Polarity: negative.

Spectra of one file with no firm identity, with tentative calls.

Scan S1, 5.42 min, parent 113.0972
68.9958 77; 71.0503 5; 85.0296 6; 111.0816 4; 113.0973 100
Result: Likely formula C7H14O ([M-H]-, ion C7H13O-).

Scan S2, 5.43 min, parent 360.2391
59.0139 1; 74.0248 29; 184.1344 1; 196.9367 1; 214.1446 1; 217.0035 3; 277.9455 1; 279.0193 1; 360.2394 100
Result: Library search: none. Formula candidates: C18H34NO6- 0.56. If right, neutral C18H35NO6, [M-H]-. Under C18H34NO6-: fragment formulas: 184.1344 C10H18NO2-, 74.0248 C2H4NO2-.

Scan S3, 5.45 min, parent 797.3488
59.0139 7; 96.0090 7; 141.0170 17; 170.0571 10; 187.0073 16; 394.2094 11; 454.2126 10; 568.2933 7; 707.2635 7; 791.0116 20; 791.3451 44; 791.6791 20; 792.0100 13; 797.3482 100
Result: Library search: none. No confident formula.

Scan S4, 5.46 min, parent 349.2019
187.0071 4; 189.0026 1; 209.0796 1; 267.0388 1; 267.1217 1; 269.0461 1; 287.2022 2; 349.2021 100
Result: Likely formula C20H30O5 ([M-H]-, ion C20H29O5-).

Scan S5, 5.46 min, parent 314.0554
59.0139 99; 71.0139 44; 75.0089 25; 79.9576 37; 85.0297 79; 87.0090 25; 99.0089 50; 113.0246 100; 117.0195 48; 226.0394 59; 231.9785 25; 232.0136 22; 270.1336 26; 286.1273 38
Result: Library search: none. No confident formula.

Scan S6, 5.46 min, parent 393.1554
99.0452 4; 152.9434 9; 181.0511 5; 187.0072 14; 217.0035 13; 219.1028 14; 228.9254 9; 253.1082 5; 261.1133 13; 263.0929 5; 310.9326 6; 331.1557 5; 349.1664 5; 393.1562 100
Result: Tentative composition C20H25O8-.
Peak formulas, by exact mass: 99.0452: C5H7O2-; 181.0511: C9H9O4-; 219.1028: C13H15O3-; 253.1082: C13H17O5-; 261.1133: C15H17O4-; 263.0929: C14H15O5-; 331.1557: C19H23O5- (loss of CH2O3); 349.1664: C19H25O6- (loss of CO2); 393.1562: precursor

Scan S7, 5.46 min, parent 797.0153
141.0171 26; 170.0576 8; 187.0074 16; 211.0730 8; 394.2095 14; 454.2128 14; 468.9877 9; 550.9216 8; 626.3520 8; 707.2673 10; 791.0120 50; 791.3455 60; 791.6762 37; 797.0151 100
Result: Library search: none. No confident formula.

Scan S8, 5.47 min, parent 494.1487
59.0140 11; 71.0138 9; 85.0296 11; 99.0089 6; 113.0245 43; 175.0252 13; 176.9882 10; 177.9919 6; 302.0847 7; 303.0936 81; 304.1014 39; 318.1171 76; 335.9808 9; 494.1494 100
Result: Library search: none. No confident formula. Losses from the precursor: C6H8O6 to 318.1171.

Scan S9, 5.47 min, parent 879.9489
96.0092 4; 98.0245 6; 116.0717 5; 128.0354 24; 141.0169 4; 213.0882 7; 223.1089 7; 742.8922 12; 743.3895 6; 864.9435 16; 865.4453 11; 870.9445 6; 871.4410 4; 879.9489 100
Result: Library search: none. No confident formula.

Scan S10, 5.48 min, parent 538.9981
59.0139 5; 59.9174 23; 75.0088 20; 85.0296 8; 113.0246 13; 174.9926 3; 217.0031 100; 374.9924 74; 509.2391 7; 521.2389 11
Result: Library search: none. No confident formula.

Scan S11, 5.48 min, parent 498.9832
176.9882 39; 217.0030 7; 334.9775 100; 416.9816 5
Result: Likely inorganic or metal-containing ion.

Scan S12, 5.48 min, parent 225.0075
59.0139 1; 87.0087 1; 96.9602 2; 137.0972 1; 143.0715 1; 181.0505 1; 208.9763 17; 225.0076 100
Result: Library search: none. Formula candidates: C6H9O7S- 0.67. If right, neutral C6H10O7S, [M-H]-. Under C6H9O7S-: assigned ions: 208.9763 C5H5O7S-, 96.9602 HO4S-, 87.0087 C3H3O3-, 59.0139 C2H3O2-.

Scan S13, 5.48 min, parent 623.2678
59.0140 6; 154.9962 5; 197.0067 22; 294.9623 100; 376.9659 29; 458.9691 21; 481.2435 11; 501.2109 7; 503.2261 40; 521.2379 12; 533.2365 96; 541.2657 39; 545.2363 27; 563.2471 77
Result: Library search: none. No confident formula. Losses from the precursor: C2H4O2 to 563.2471.

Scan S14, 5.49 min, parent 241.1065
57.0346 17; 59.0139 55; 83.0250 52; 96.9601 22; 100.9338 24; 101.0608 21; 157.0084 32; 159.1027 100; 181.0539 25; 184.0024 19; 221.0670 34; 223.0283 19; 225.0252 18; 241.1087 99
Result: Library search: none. No confident formula.

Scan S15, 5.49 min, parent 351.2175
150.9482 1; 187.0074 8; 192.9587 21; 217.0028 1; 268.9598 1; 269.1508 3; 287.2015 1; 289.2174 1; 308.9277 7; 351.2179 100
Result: Tentative composition C20H31O5-.
